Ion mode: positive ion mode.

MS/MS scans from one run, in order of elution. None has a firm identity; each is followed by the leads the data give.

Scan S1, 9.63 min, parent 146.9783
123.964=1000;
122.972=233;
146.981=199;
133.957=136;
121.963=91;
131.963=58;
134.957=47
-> Likely inorganic or metal-containing ion.

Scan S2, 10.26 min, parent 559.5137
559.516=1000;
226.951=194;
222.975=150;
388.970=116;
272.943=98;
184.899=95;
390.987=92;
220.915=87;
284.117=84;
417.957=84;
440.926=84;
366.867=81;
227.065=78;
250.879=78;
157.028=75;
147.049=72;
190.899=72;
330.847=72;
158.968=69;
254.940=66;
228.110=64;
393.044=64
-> Likely inorganic or metal-containing ion.

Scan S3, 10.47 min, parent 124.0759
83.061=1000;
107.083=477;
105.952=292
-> Ion formula C7H10NO+; adduct and structure open.
